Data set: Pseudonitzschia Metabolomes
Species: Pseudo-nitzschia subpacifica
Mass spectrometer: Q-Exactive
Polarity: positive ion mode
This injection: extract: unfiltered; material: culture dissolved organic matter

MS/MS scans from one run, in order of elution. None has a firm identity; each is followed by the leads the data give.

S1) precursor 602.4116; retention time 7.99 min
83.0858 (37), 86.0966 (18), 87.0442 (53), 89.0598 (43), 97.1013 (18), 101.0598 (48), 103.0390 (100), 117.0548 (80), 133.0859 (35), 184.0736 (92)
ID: Small ions: 133.0859 C6H13O3+, 117.0548 C5H9O3+, 103.0390 C4H7O3+, 101.0598 C5H9O2+, 97.1013 C7H13+, 89.0598 C4H9O2+, 87.0442 C4H7O2+, 86.0966 C5H12N+, 83.0858 C6H11+. Often a marker: 133.0859 (polyethylene glycol unit), 89.0598 (polyethylene glycol unit); isomers are possible.

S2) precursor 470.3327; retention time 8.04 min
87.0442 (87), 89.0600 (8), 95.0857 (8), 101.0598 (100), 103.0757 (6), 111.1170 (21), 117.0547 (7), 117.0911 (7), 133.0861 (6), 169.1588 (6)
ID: Likely formula C22H44O9 ([M+NH4]+, ion C22H48NO9+). (p = 0.90).
Assigned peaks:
87.0442 = C4H7O2+
89.0600 = C4H9O2+
95.0857 = C7H11+
101.0598 = C5H9O2+
103.0757 = C5H11O2+
111.1170 = C8H15+
117.0547 = C5H9O3+
117.0911 = C6H13O2+
133.0861 = C6H13O3+
169.1588 = C11H21O+

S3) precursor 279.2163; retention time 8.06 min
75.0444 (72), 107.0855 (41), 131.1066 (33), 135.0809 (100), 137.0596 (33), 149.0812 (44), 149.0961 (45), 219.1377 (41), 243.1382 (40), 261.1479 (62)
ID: Small ions: 149.0812 C6H13O4+, 131.1066 C7H15O2+, 75.0444 C3H7O2+.

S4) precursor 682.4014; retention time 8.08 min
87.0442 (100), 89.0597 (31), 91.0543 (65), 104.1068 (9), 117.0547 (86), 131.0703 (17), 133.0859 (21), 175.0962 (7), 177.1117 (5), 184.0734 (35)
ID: Formula candidates: C32H60NO14+ (82% of fragment height). If C32H60NO14+: assigned ions: 177.1117 C8H17O4+, 175.0962 C8H15O4+, 133.0859 C6H13O3+, 131.0703 C6H11O3+, 117.0547 C5H9O3+, 91.0543 C7H7+, 89.0597 C4H9O2+, 87.0442 C4H7O2+.

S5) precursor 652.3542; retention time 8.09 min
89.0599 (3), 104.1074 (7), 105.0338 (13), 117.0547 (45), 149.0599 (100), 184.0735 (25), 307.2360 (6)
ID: [M+NH4]+ of C30H50O14; a weak lead is COC(=O)COCCOCCOCCOCCOCCOCCOCCOCCOCCOCCOC(=O)c1ccccc1 or something close to it. (p = 0.52).
Possible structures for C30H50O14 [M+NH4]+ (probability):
COC(=O)COCCOCCOCCOCCOCCOCCOCCOCCOCCOCCOC(=O)c1ccccc1: 37%
O=C(O)CCOCCOCCOCCOCCOCCOCCOCCOCCOCCOCCOC(=O)c1ccccc1: 14%
not listed: 49%
Assigned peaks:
105.0338 = C7H5O+
117.0547 = C5H9O3+
149.0599 = C9H9O2+
184.0735 = C9H12O4+•

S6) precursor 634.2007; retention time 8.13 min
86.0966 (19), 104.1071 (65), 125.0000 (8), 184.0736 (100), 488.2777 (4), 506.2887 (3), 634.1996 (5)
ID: Small ions: 104.1071 C5H14NO+, 86.0966 C5H12N+. Often a marker: 104.1071 (choline); isomers are possible.

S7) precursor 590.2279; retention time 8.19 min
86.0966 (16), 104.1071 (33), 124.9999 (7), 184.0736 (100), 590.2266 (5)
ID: Ion formula probably C24H48BrNO8P+. The selected precursor is its M+2 isotope peak. (p = 0.61)

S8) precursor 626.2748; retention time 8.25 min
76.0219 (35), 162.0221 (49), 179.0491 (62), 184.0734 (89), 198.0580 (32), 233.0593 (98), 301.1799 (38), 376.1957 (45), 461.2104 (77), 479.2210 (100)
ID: No annotation.

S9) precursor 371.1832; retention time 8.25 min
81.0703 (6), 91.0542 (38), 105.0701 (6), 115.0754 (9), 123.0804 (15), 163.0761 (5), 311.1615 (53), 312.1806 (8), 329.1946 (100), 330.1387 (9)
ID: Ion formula probably C20H28NaO5+. (p = 0.80).
Assigned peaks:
81.0703 = C6H9+
91.0542 = C7H7+
105.0701 = C8H9+
115.0754 = C6H11O2+
123.0804 = C8H11O+
163.0761 = C10H11O2+
311.1615 = C18H24NaO3+ (loss of C2H4O2)

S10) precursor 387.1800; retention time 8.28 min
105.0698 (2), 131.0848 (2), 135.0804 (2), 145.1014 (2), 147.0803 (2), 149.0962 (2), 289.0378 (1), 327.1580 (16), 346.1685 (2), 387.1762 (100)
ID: Mass differences fit C2H4O2 to 327.1580. Small ions: 149.0962 C10H13O+, 145.1014 C11H13+, 135.0804 C9H11O+, 105.0698 C8H9+.

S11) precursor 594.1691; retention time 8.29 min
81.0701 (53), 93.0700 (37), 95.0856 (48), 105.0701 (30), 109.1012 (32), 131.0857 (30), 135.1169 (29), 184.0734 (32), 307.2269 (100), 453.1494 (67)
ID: Mass differences fit C2H8NO4P to 453.1494. Small ions: 135.1169 C10H15+, 131.0857 C10H11+, 109.1012 C8H13+, 105.0701 C8H9+, 95.0856 C7H11+, 93.0700 C7H9+, 81.0701 C6H9+.

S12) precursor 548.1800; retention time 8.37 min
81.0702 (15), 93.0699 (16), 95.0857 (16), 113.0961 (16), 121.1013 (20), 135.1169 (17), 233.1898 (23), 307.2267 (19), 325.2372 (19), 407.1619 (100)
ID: Formula candidates: C23H34NO12S+ (100% of fragment height). Mass differences fit C2H8NO4P to 407.1619. Small ions: 135.1169 C10H15+, 121.1013 C9H13+, 113.0961 C7H13O+, 95.0857 C7H11+, 93.0699 C7H9+, 81.0702 C6H9+.

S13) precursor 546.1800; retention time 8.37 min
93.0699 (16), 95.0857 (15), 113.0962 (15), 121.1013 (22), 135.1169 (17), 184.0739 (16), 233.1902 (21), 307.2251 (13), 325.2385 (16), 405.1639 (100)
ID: Formula candidates: C21H33NNaO14+ (100% of fragment height). The first would be C21H33NO14 as [M+Na]+. If C21H33NNaO14+: main product ions: 233.1902 C16H25O+, 184.0739 C10H11NNaO+, 135.1169 C10H15+, 121.1013 C9H13+, 113.0962 C7H13O+, 95.0857 C7H11+, 93.0699 C7H9+.

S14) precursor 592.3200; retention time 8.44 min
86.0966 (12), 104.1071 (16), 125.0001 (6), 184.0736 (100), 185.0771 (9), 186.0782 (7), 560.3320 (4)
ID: Small ions: 104.1071 C5H14NO+, 86.0966 C5H12N+. Often a marker: 104.1071 (choline); isomers are possible.

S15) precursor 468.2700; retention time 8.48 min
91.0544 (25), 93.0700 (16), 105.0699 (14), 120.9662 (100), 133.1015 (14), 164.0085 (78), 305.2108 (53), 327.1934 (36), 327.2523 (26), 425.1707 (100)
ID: Small ions: 133.1015 C10H13+, 105.0699 C8H9+, 93.0700 C7H9+, 91.0544 C7H7+. Often a marker: 91.0544 (benzyl or tropylium); isomers are possible.

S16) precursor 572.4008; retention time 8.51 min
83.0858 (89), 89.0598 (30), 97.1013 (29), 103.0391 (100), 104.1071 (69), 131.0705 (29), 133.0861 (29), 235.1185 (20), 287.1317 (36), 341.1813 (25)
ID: Ion formula probably C27H58NO11+. A better scan would help confirm this. (p = 0.81).
Assigned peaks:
83.0858 = C6H11+
89.0598 = C4H9O2+
97.1013 = C7H13+
103.0391 = C4H7O3+
131.0705 = C6H11O3+
133.0861 = C6H13O3+
235.1185 = C10H19O6+
341.1813 = C14H29O9+

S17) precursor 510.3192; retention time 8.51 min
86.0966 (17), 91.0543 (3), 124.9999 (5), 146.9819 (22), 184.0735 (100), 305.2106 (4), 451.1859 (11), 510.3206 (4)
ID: Likely formula C24H48NO8P ([M+H]+, ion C24H49NO8P+). Likely class: Glycerophospholipids. (p = 0.74).
Assigned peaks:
86.0966 = C5H12N+
124.9999 = C2H6O4P+
184.0735 = C5H15NO4P+
510.3206 = precursor

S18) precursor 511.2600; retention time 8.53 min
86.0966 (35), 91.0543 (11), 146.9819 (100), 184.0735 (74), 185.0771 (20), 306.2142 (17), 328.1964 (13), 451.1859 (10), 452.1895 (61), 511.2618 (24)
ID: Small ions: 91.0543 C7H7+, 86.0966 C5H12N+.

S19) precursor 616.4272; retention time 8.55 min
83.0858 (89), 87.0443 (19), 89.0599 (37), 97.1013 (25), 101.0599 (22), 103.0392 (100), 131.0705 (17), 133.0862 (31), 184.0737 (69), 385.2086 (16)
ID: Small ions: 133.0862 C6H13O3+, 131.0705 C6H11O3+, 103.0392 C4H7O3+, 101.0599 C5H9O2+, 97.1013 C7H13+, 89.0599 C4H9O2+, 87.0443 C4H7O2+, 83.0858 C6H11+. Often a marker: 133.0862 (polyethylene glycol unit), 89.0599 (polyethylene glycol unit); isomers are possible.

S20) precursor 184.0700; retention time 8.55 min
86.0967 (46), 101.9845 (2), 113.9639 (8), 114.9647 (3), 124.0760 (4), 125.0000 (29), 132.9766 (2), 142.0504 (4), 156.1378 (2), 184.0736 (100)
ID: No annotation.

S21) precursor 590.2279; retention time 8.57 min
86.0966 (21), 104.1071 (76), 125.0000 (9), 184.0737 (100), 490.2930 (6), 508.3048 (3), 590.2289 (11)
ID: Ion formula probably C24H48BrNO8P+. The selected precursor is its M+2 isotope peak. (p = 0.66)

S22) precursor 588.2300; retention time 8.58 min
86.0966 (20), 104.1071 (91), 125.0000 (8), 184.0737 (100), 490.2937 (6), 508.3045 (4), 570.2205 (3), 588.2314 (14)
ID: Likely formula C24H47BrNO8P ([M+H]+, ion C24H48BrNO8P+). Likely class: Glycerophospholipids. (p = 0.74).
Assigned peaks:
86.0966 = C5H12N+
104.1071 = C5H14NO+
125.0000 = C2H6O4P+
184.0737 = C5H15NO4P+
490.2937 = C24H45NO7P+ (loss of H3BrO)
508.3045 = C24H47NO8P+ (loss of HBr)
588.2314 = precursor

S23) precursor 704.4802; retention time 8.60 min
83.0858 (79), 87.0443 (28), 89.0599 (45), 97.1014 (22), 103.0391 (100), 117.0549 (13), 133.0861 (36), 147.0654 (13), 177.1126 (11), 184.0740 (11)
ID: Small ions: 147.0654 C6H11O4+, 133.0861 C6H13O3+, 117.0549 C5H9O3+, 103.0391 C4H7O3+, 97.1014 C7H13+, 89.0599 C4H9O2+, 87.0443 C4H7O2+, 83.0858 C6H11+. Often a marker: 133.0861 (polyethylene glycol unit), 89.0599 (polyethylene glycol unit); isomers are possible.

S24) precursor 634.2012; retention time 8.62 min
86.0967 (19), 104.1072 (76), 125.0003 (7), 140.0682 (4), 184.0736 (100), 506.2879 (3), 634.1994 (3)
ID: Formula candidates: C30H33N3NaO11+ (76% of fragment height). Small ions: 104.1072 C5H14NO+, 86.0967 C5H12N+. Often a marker: 104.1072 (choline); isomers are possible.

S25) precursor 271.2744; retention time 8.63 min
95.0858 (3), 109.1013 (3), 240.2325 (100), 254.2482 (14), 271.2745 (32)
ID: [M+H]+ of C16H34N2O; a weak lead is N-[3-(methylamino)propyl]dodecanamide, CCCCCCCCCCCC(=O)NCCCNC or something close to it. (p = 0.67).
Possible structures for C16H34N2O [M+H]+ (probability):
N-[3-(methylamino)propyl]dodecanamide, CCCCCCCCCCCC(=O)NCCCNC: 67%
not listed: 33%
Assigned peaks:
240.2325 = C15H30NO+ (loss of CH5N)
254.2482 = C16H32NO+ (loss of NH3)
271.2745 = precursor

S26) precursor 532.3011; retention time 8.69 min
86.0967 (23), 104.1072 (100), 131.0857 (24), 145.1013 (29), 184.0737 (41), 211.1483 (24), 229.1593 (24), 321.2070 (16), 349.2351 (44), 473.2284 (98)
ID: Likely formula C24H48NO8P ([M+Na]+, ion C24H48NNaO8P+). Likely class: Glycerophospholipids. (p = 0.87).
Assigned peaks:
86.0967 = C5H12N+
104.1072 = C5H14NO+
131.0857 = C10H11+
145.1013 = C11H13+
211.1483 = C16H19+
229.1593 = C16H21O+
349.2351 = C19H34NaO4+
473.2284 = C21H39NaO8P+ (loss of C3H9N)

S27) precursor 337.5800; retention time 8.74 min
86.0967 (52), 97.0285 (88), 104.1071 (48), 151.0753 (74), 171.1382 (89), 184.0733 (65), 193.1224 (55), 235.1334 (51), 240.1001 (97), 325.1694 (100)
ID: Small ions: 104.1071 C5H14NO+, 97.0285 C5H5O2+, 86.0967 C5H12N+. Often a marker: 104.1071 (choline); isomers are possible.

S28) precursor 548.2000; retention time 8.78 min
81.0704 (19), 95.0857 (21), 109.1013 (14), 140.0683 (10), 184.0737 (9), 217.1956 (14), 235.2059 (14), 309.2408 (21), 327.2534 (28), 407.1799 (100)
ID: Mass differences fit C2H8NO4P to 407.1799. Small ions: 109.1013 C8H13+, 95.0857 C7H11+, 81.0704 C6H9+.

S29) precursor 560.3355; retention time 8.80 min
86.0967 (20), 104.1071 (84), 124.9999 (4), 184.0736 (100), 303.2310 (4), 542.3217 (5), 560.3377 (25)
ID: Ion formula probably C28H51NO8P+. The call may need more than this one scan. (p = 0.54).
Assigned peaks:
86.0967 = C5H12N+
104.1071 = C5H14NO+
124.9999 = C2H6O4P+
184.0736 = C5H15NO4P+
560.3377 = precursor

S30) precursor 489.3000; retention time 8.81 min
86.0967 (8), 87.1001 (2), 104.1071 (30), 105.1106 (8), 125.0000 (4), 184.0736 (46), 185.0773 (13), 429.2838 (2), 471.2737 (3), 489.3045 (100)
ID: Small ions: 104.1071 C5H14NO+, 86.0967 C5H12N+. Often a marker: 104.1071 (choline); isomers are possible.

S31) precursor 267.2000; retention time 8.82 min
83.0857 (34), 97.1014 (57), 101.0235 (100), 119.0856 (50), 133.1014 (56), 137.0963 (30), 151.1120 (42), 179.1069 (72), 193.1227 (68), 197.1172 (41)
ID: Unknown.

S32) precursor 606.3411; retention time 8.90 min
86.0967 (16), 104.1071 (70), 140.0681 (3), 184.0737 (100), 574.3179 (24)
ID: Ion formula probably C29H53NO10P+. (p = 0.67).
Assigned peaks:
86.0967 = C5H12N+
104.1071 = C5H14NO+
184.0737 = C5H15NO4P+

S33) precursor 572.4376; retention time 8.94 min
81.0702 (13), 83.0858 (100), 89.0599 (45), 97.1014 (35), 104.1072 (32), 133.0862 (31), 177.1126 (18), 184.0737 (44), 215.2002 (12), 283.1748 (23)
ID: Small ions: 133.0862 C6H13O3+, 104.1072 C5H14NO+, 97.1014 C7H13+, 89.0599 C4H9O2+, 83.0858 C6H11+, 81.0702 C6H9+. Often a marker: 133.0862 (polyethylene glycol unit), 104.1072 (choline), 89.0599 (polyethylene glycol unit); isomers are possible.

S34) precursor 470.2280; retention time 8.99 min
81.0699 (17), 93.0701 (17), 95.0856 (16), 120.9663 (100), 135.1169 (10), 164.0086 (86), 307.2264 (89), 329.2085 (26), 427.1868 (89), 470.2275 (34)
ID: Ion formula probably C21H38NNaO7P+. (p = 0.75).
Assigned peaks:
81.0699 = C6H9+
93.0701 = C7H9+
95.0856 = C7H11+
135.1169 = C10H15+
164.0086 = C2H8NNaO4P+
307.2264 = C19H31O3+
329.2085 = C19H30NaO3+
427.1868 = C19H33NaO7P+ (loss of C2H5N)
470.2275 = precursor
